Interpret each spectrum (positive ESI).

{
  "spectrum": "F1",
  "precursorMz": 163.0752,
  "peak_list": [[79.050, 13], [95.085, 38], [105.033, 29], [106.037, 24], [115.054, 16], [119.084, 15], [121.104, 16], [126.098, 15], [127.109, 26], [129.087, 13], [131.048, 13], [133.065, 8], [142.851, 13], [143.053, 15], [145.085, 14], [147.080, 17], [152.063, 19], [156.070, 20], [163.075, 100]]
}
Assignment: Likely formula C10H10O2 ([M+H]+, ion C10H11O2+). Observed at 143 s.

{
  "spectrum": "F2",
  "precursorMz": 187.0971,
  "peak_list": [[78.045, 7], [79.054, 6, "C6H7+"], [81.069, 9, "C6H9+"], [95.085, 25, "C7H11+ (loss of C2H4O4)"], [99.081, 8, "C6H11O+ (loss of C3H4O3)"], [109.065, 8, "C7H9O+ (loss of C2H6O3)"], [123.081, 64, "C8H11O+ (loss of CH2O2 + H2O)"], [124.083, 17], [127.078, 6], [130.123, 6], [141.092, 41, "C8H13O2+ (loss of CH2O2)"], [150.857, 7], [151.074, 40], [152.080, 7], [153.091, 27], [156.045, 6], [164.108, 7], [169.086, 57, "C9H13O3+ (loss of H2O)"], [170.013, 7], [170.110, 9], [176.065, 7], [187.097, 100, "C9H15O4+ precursor"]]
}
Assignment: Likely formula C9H14O4 ([M+H]+, ion C9H15O4+). (p = 0.83). Observed at 144 s.

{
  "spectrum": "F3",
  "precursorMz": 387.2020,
  "peak_list": [[95.084, 8], [121.102, 11, "C9H13+"], [123.077, 9], [123.120, 8], [133.085, 9, "C6H13O3+"], [135.116, 17, "C10H15+"], [137.096, 7, "C9H13O+"], [147.114, 10], [149.098, 11], [151.074, 7], [151.145, 7], [161.132, 8, "C12H17+"], [169.085, 8, "C9H13O3+"], [177.113, 7, "C8H17O4+"], [187.092, 8], [189.128, 13, "C13H17O+"], [207.138, 100, "C13H19O2+"], [208.143, 20], [209.155, 8, "C13H21O2+"], [225.150, 9], [226.153, 7], [371.226, 27]]
}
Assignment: Likely formula C19H30O8 ([M+H]+, ion C19H31O8+). (p = 0.82). Observed at 144 s.
Candidates, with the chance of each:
- CC(=O)C=CC12OC1(C)CC(OC1OC(CO)C(O)C(O)C1O)CC2(C)C as [M+H]+: 0.05
- Macarangioside D, CC(C=CC1C(CO)=CC(=O)CC1(C)C)OC1OC(CO)C(O)C(O)C1O as [M+H]+: 0.03
- CC(CCC1(O)C(CO)=CC(=O)CC1(C)C)OC1OC(CO)C(O)C(O)C1O as [M+H-H2O]+ (in silico): 0.03
- something else: 0.89

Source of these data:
Source: Homo sapiens
Acquired on: maXis
Preparation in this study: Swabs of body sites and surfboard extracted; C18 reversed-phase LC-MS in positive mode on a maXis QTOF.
Material: skin swab: Eye
Method: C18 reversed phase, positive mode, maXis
Data set: Surferbiome Ireland
